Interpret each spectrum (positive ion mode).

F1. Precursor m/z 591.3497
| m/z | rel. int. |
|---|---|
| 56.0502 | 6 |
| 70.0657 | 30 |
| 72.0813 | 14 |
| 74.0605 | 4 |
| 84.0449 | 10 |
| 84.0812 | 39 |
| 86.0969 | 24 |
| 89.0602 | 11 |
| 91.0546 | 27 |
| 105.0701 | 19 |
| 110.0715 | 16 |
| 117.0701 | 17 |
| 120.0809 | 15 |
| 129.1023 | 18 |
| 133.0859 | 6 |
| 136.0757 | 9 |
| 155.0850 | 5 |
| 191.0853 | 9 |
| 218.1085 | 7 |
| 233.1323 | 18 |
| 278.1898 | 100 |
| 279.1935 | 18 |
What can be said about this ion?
Low-mass fragments fit 136.0757 C8H10NO+, 133.0859 C6H13O3+, 129.1023 C6H13N2O+, 120.0809 C8H10N+, 117.0701 C9H9+, 110.0715 C5H8N3+, 105.0701 C8H9+, 91.0546 C7H7+, 89.0602 C4H9O2+, 86.0969 C5H12N+, 84.0812 C5H10N+, 84.0449 C4H6NO+, 72.0813 C4H10N+. Often a marker: 120.0809 (phenylalanine immonium), 110.0715 (histidine immonium), 91.0546 (benzyl or tropylium); isomers are possible. Ranked ion formulas (unconfirmed): C29H47N6O7+, score 0.12. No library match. RT = 151 s

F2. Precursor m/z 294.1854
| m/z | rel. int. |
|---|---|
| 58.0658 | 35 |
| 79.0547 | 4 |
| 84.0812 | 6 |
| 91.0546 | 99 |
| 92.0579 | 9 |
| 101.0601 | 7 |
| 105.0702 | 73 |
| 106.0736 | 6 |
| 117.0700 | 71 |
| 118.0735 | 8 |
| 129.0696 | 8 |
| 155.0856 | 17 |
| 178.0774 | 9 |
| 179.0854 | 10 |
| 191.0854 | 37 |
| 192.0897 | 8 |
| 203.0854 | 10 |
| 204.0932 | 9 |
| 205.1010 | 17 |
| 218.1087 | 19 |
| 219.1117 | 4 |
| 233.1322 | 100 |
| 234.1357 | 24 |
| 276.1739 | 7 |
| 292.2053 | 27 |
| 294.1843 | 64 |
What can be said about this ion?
Likely Amitriptylinoxide, C[N+](C)([O-])CCC=C1c2ccccc2CCc2ccccc21 (C20H23NO, [M+H]+). Likely class: Dibenzocycloheptenes. RT = 152 s.
Assigned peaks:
  58.0658 C3H8N+ dimethyliminium
  79.0547 C6H7+
  84.0812 C5H10N+
  91.0546 C7H7+ benzyl/tropylium
  105.0702 C8H9+
  117.0700 C9H9+
  129.0696 C10H9+
  155.0856 C12H11+
  179.0854 C14H11+
  191.0854 C15H11+
  205.1010 C16H13+ (piece *C=C1c2ccccc2CCc2ccccc21)
  218.1087 C17H14+•
  233.1322 C18H17+ (piece *CCC=C1c2ccccc2CCc2ccccc21)
  276.1739 C20H22N+ (H2O lost)
  294.1843 C20H24NO+ (precursor)
Chance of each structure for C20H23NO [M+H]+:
  Amitriptylinoxide, C[N+](C)([O-])CCC=C1c2ccccc2CCc2ccccc21, p=81%
  other, p=19%

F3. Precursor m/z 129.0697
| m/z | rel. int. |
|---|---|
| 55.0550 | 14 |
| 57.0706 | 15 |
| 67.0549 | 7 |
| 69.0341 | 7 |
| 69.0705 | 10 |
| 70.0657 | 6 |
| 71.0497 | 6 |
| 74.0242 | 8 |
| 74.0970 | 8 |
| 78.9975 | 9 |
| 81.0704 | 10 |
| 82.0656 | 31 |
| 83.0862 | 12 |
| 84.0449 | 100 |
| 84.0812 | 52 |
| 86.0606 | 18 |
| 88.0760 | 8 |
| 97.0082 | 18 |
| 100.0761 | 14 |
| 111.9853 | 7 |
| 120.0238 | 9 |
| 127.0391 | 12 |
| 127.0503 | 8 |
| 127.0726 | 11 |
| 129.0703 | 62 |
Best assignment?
Low-mass fragments fit 81.0704 C6H9+. No formula scored well. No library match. RT = 153 s

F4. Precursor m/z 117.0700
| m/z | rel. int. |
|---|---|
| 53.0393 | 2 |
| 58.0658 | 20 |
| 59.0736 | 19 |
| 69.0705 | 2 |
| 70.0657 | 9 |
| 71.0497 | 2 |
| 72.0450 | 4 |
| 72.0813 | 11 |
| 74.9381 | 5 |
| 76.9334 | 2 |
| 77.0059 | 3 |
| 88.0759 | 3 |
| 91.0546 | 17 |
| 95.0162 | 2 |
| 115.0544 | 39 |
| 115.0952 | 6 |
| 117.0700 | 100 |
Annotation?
Low-mass fragments fit 115.0544 C9H7+, 91.0546 C7H7+. Often a marker: 91.0546 (benzyl or tropylium); isomers are possible. No formula scored well. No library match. RT = 150 s

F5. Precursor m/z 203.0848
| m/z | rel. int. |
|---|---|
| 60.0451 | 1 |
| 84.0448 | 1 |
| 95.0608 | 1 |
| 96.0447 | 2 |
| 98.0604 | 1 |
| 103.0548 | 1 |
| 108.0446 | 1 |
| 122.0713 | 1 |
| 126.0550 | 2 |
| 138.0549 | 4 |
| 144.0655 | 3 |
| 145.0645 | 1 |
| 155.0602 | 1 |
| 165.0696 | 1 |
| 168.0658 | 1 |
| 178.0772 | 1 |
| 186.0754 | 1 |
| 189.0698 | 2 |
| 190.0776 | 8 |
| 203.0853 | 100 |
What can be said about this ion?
Ion formula probably C16H11+. May be an in-source fragment. RT = 151 s

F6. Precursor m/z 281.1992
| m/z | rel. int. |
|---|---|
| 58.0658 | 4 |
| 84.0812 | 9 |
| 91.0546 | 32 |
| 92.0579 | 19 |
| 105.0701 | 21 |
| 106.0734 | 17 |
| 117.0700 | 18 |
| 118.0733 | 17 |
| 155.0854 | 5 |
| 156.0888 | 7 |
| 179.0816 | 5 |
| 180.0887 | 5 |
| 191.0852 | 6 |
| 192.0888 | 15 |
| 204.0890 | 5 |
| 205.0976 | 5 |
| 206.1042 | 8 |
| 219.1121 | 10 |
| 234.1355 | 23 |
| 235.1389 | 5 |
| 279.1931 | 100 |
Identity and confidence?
Low-mass fragments fit 117.0700 C9H9+, 105.0701 C8H9+, 91.0546 C7H7+, 84.0812 C5H10N+. Often a marker: 91.0546 (benzyl or tropylium); isomers are possible. No formula scored well. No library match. RT = 151 s

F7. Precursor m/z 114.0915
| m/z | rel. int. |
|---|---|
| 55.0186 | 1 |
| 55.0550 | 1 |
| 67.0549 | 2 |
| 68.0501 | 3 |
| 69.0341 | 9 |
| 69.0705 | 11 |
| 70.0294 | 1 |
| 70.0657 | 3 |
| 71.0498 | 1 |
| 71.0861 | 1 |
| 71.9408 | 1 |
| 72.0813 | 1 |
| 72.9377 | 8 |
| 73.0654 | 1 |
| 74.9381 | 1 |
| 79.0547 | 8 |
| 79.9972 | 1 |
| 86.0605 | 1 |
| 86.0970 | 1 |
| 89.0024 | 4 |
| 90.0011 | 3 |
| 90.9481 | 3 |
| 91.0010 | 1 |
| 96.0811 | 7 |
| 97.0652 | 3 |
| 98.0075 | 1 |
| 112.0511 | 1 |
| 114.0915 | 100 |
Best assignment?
[M+H]+ of C6H11NO; best candidate, uncertain: Caprolactam, OC1=NCCCCC1. RT = 152 s.
Assigned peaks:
  55.0186 C3H3O+ (C3H9N lost)
  55.0550 C4H7+ (C2H5NO lost)
  67.0549 C5H7+ (CH5NO lost)
  68.0501 C4H6N+ (C2H6O lost)
  69.0341 C4H5O+ (C2H7N lost)
  69.0705 C5H9+ (CH3NO lost)
  70.0294 C3H4NO+ (C3H8 lost)
  70.0657 C4H8N+ (C2H4O lost)
  71.0498 C4H7O+ (C2H5N lost)
  71.0861 C5H11+ (HNCO lost)
  72.0813 C4H10N+ (C2H2O lost)
  73.0654 C4H9O+ (C2H3N lost)
  79.0547 C6H7+ (H2O + NH3 lost)
  86.0605 C4H8NO+ (C2H4 lost)
  86.0970 C5H12N+ (CO lost)
  96.0811 C6H10N+ (H2O lost)
  97.0652 C6H9O+ (NH3 lost)
  114.0915 C6H12NO+ (precursor)
Chance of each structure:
  Caprolactam, OC1=NCCCCC1 as [M+H]+, p=64%
  Aminocaproic acid, NCCCCCC(=O)O as [M+H-H2O]+, p=4%
  other, p=32%

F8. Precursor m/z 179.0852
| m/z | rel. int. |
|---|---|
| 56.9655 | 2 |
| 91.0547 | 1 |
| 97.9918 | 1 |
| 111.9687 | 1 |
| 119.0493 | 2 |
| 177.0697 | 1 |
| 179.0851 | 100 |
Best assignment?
Ion formula probably C14H11+. A better scan would help confirm this. RT = 150 s

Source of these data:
Organism: Mus musculus
MS platform: Q Exactive
Preparation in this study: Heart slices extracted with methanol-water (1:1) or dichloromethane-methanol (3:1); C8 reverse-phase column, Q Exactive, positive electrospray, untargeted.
This injection: run type: standard; method: C8 column, positive mode, Q Exactive
Dataset: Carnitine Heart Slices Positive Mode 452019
